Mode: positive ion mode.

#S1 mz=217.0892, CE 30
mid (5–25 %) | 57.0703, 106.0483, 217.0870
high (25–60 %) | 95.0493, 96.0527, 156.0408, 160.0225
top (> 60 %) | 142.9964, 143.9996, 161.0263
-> Probably not a sample metabolite as such: magnesium adduct ion, MgC4H16N3O4Na+. RT = 4.0 min

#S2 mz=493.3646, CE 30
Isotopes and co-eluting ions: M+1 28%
mid (5–25 %) | 145.1016 [C11H13+], 149.1330 [C11H17+], 319.2429, 337.2534, 373.2745 [C24H37O3+], 412.2842, 430.2965 [C26H40NO4+ (loss of C2H9NO)]
high (25–60 %) | 309.2585, 355.2642
top (> 60 %) | 448.3069 [C26H42NO5+ (loss of C2H7N)]
-> Likely formula C28H45NO5 ([M+NH4]+, ion C28H49N2O5+). RT = 4.0 min

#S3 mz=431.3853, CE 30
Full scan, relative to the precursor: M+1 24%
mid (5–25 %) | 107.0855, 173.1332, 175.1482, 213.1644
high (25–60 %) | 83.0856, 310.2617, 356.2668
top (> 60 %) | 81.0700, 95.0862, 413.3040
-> Fragments with one fitting formula: 173.1332 C13H17+, 107.0855 C8H11+, 95.0862 C7H11+, 83.0856 C6H11+, 81.0700 C6H9+. RT = 4.0 min

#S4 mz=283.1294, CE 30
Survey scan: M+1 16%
mid (5–25 %) | 85.0287 [C4H5O2+]
high (25–60 %) | 89.0598 [C4H9O2+]
top (> 60 %) | 142.0504 [C6H8NO3+], 238.0716 [C11H12NO5+ (loss of C2H7N)]
-> The ion is C13H19N2O5+. A better scan would help confirm this. RT = 4.1 min

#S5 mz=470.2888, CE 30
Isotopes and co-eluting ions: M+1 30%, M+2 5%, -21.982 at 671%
low (≤ 5 %) | 395.2581 [C26H35O3+ (loss of H6NNaO2)], 413.2653
top (> 60 %) | 470.2888 [C26H41NNaO5+ (precursor)]
-> Likely formula C26H41NO5 ([M+Na]+, ion C26H41NNaO5+). RT = 4.1 min.
Possible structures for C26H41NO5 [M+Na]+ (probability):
0.12 CC(CCC(=O)NCC(=O)O)C1CCC2C3CCC4CC(=O)CCC4(C)C3CC(O)C12C (in silico)
0.03 CC(CCC(=O)NCC(=O)O)C1CCC2C3C(O)CC4CC(=O)CCC4(C)C3CCC12C (in silico)
0.85 other

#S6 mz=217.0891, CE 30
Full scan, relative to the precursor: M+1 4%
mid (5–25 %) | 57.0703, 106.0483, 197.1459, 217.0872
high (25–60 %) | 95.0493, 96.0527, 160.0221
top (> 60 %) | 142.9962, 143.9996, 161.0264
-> Probably not a sample metabolite as such: magnesium adduct ion, MgC4H16N3O4Na+. RT = 4.1 min

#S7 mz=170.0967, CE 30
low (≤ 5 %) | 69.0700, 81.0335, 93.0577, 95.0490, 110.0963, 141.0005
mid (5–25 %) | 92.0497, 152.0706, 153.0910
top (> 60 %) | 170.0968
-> The ion is C12H12N+. RT = 4.1 min

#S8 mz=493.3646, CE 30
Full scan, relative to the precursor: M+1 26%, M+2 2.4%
mid (5–25 %) | 145.1014 [C11H13+], 149.1329 [C11H17+], 319.2454, 337.2531, 373.2736 [C24H37O3+], 412.2858 [C26H38NO3+ (loss of C2H11NO2)], 430.2956 [C26H40NO4+ (loss of C2H9NO)]
high (25–60 %) | 355.2642
top (> 60 %) | 309.2584, 448.3068 [C26H42NO5+ (loss of C2H7N)]
-> Likely formula C28H45NO5 ([M+NH4]+, ion C28H49N2O5+). RT = 4.1 min

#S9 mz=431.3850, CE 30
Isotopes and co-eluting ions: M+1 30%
mid (5–25 %) | 83.0855 [C6H11+], 85.0283 [C4H5O2+], 109.1015 [C8H13+], 117.1583, 304.2066, 356.2697
high (25–60 %) | 193.1584 [C13H21O+]
top (> 60 %) | 81.0701 [C6H9+], 95.0856 [C7H11+], 413.3039
-> Tentative composition C24H51N2O4+. A better scan would help confirm this. RT = 4.1 min

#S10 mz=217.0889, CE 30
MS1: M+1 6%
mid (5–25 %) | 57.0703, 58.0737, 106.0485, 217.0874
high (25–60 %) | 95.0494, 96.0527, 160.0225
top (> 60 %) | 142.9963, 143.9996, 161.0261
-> Probably not a sample metabolite as such: magnesium adduct ion, MgC4H16N3O4Na+. RT = 4.1 min

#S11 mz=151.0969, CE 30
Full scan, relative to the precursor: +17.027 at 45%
low (≤ 5 %) | 151.0963 [C6H15O4+ (precursor)]
top (> 60 %) | 89.0599 [C4H9O2+ (loss of C2H6O2)]
-> [M+H]+ of C6H14O4; a weak lead is Triethylene glycol, OCCOCCOCCO or something close to it. RT = 4.1 min.
Possible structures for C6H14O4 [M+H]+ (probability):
0.46 Triethylene glycol, OCCOCCOCCO
0.54 other

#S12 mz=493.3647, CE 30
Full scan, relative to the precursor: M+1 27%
mid (5–25 %) | 145.1016 [C11H13+], 319.2441, 337.2543, 373.2746 [C24H37O3+], 412.2860 [C26H38NO3+ (loss of C2H11NO2)], 430.2952 [C26H40NO4+ (loss of C2H9NO)]
high (25–60 %) | 355.2638
top (> 60 %) | 309.2581, 448.3063 [C26H42NO5+ (loss of C2H7N)]
-> Likely formula C28H45NO5 ([M+NH4]+, ion C28H49N2O5+). RT = 4.1 min

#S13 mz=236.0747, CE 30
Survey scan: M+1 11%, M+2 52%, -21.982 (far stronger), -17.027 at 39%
low (≤ 5 %) | 55.0546 [C4H7+], 65.9583, 147.9711, 148.0734
mid (5–25 %) | 141.0008 [C6H5O2S+ (loss of C6H9N)]
top (> 60 %) | 219.0480 [C12H11O2S+ (loss of NH3)]
-> Tentative composition C12H14NO2S+. RT = 4.1 min

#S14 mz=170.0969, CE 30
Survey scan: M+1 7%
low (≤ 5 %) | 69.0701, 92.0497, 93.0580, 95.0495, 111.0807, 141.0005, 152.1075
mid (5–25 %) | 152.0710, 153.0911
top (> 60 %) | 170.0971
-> The ion is C12H12N+. RT = 4.1 min

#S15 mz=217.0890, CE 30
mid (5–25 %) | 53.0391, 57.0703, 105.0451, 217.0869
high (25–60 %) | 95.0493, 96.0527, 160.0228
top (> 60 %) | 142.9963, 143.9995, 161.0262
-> Probably not a sample metabolite as such: magnesium adduct ion, MgC4H16N3O4Na+. RT = 4.2 min

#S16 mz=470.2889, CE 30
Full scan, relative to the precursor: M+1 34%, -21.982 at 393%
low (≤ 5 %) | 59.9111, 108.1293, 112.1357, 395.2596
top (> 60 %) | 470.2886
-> Tentative composition C26H41NNaO5+. A better scan would help confirm this. RT = 4.2 min

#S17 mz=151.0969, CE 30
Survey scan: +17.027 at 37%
top (> 60 %) | 89.0599 [C4H9O2+ from *CCOCCO]
-> [M+H]+ of C6H14O4, probably Triethylene glycol, OCCOCCOCCO. RT = 4.2 min.
Possible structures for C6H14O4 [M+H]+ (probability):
0.81 Triethylene glycol, OCCOCCOCCO
0.19 other

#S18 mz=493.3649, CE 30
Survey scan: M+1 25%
low (≤ 5 %) | 201.1637 [C15H21+]
mid (5–25 %) | 145.1018 [C11H13+], 149.1332 [C11H17+], 373.2747 [C24H37O3+], 412.2850 [C26H38NO3+ (loss of C2H11NO2)], 430.2959 [C26H40NO4+ (loss of C2H9NO)]
high (25–60 %) | 309.2587, 337.2509, 355.2640
top (> 60 %) | 448.3071 [C26H42NO5+ (loss of C2H7N)]
-> Likely formula C28H45NO5 ([M+NH4]+, ion C28H49N2O5+). RT = 4.2 min

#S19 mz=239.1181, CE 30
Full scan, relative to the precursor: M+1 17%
mid (5–25 %) | 89.0599, 133.0862, 239.1175 [C15H15N2O+ (precursor)]
top (> 60 %) | 144.0811 [C10H10N+ (loss of C5H5NO)]
-> Tentative composition C15H15N2O+. RT = 4.2 min.
Possible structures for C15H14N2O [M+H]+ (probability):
0.11 O=c1ccccn1CCc1c[nH]c2ccccc12 (in silico)
0.05 1-[2-(1H-indol-3-yl)ethyl]pyrrole-2-carbaldehyde, O=Cc1cccn1CCc1c[nH]c2ccccc12
0.84 other

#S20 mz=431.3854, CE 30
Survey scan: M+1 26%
high (25–60 %) | 67.0542 [C5H7+], 97.1017 [C7H13+], 139.1128 [C9H15O+], 163.1478 [C12H19+], 173.1321 [C13H17+], 173.8132, 199.9359, 228.1965 [C13H26NO2+]
top (> 60 %) | 81.0702 [C6H9+], 95.0856 [C7H11+]
-> Tentative composition C24H51N2O4+. A better scan would help confirm this. RT = 4.2 min

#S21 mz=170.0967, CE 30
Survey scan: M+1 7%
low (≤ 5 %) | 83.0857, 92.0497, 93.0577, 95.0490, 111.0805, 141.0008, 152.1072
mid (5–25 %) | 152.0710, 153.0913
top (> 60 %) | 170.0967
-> The ion is C12H12N+. RT = 4.2 min

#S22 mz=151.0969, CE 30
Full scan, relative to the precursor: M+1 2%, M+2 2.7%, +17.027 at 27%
top (> 60 %) | 89.0599 [C4H9O2+ (loss of C2H6O2)]
-> Likely formula C6H14O4 ([M+H]+, ion C6H15O4+). RT = 4.2 min.
Possible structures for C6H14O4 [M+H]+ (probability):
0.41 Triethylene glycol, OCCOCCOCCO
0.59 other

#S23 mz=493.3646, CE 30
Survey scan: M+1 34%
low (≤ 5 %) | 385.2438
mid (5–25 %) | 145.1017 [C11H13+], 158.0816 [C7H12NO3+], 319.2405, 337.2545, 412.2838
high (25–60 %) | 309.2584, 355.2634, 430.2960 [C26H40NO4+ (loss of C2H9NO)]
top (> 60 %) | 448.3068 [C26H42NO5+ (loss of C2H7N)]
-> Likely formula C28H45NO5 ([M+NH4]+, ion C28H49N2O5+). RT = 4.2 min

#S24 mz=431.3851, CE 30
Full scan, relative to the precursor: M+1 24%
mid (5–25 %) | 69.0704 [C5H9+], 121.1012 [C9H13+], 167.0511, 251.0726
high (25–60 %) | 81.0701 [C6H9+], 83.0858 [C6H11+], 228.1959 [C13H26NO2+], 413.2991
top (> 60 %) | 95.0859 [C7H11+]
-> Tentative composition C24H51N2O4+. A better scan would help confirm this. RT = 4.3 min

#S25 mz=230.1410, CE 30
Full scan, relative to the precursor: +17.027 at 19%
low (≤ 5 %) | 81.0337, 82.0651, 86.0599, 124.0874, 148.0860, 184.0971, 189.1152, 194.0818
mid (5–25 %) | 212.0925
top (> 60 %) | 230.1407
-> The ion is C12H16N5+. A better scan would help confirm this. RT = 4.3 min

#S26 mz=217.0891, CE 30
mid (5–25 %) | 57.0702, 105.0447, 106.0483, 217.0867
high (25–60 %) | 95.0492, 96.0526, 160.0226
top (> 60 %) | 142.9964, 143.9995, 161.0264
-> Probably not a sample metabolite as such: magnesium adduct ion, MgC4H16N3O4Na+. RT = 4.3 min

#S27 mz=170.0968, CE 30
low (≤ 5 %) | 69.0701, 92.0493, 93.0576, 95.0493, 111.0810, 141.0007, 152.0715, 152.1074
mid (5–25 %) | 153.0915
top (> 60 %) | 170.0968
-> The ion is C12H12N+. RT = 4.3 min

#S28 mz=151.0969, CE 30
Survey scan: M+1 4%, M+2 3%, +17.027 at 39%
top (> 60 %) | 89.0599 [C4H9O2+ from *CCOCCO]
-> [M+H]+ of C6H14O4, probably Triethylene glycol, OCCOCCOCCO. RT = 4.3 min.
Possible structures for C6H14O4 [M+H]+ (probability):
0.81 Triethylene glycol, OCCOCCOCCO
0.19 other

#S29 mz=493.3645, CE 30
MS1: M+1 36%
low (≤ 5 %) | 147.1163 [C11H15+], 412.2858 [C26H38NO3+ (loss of C2H11NO2)]
mid (5–25 %) | 145.1016 [C11H13+], 319.2457, 337.2542, 373.2736 [C24H37O3+], 430.2963 [C26H40NO4+ (loss of C2H9NO)]
high (25–60 %) | 355.2650
top (> 60 %) | 309.2590, 448.3061 [C26H42NO5+ (loss of C2H7N)]
-> Likely formula C28H45NO5 ([M+NH4]+, ion C28H49N2O5+). RT = 4.3 min

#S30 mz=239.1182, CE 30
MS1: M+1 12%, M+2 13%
mid (5–25 %) | 89.0600, 133.0863, 239.1178 [C15H15N2O+ (precursor)]
top (> 60 %) | 144.0813 [C10H10N+ (loss of C5H5NO)]
-> Tentative composition C15H15N2O+. RT = 4.3 min.
Possible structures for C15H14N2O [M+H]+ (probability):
0.11 O=c1ccccn1CCc1c[nH]c2ccccc12 (in silico)
0.05 1-[2-(1H-indol-3-yl)ethyl]pyrrole-2-carbaldehyde, O=Cc1cccn1CCc1c[nH]c2ccccc12
0.84 other

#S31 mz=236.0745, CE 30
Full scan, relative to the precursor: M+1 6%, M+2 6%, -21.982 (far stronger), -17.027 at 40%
low (≤ 5 %) | 66.0384, 66.9860, 197.9952
mid (5–25 %) | 141.0011 [C6H5O2S+ (loss of C6H9N)], 194.0541
top (> 60 %) | 219.0477 [C12H11O2S+ (loss of NH3)]
-> Tentative composition C12H14NO2S+. RT = 4.3 min

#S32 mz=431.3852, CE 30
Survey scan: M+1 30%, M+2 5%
high (25–60 %) | 55.0547 [C4H7+], 83.0852 [C6H11+], 163.1494 [C12H19+], 173.1327 [C13H17+], 228.1965 [C13H26NO2+]
top (> 60 %) | 81.0701 [C6H9+], 95.0859 [C7H11+]
-> Tentative composition C24H51N2O4+. A better scan would help confirm this. RT = 4.3 min

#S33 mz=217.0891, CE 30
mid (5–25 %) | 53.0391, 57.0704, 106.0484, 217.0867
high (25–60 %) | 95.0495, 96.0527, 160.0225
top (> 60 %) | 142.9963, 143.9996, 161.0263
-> Probably not a sample metabolite as such: magnesium adduct ion, MgC4H16N3O4Na+. RT = 4.3 min

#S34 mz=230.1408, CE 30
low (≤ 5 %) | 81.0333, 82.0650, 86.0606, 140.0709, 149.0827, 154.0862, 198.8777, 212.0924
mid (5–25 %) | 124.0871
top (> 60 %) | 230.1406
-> The ion is C12H16N5+. A better scan would help confirm this. RT = 4.3 min

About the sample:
Mass spectrometer: Thermo Q Exactive Plus Orbitrap
Study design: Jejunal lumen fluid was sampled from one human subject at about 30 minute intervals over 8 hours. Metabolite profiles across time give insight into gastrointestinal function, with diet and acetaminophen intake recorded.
Run type: pooled QC
Method: HILIC, positive mode
Run details: material: Jejunum
Dataset: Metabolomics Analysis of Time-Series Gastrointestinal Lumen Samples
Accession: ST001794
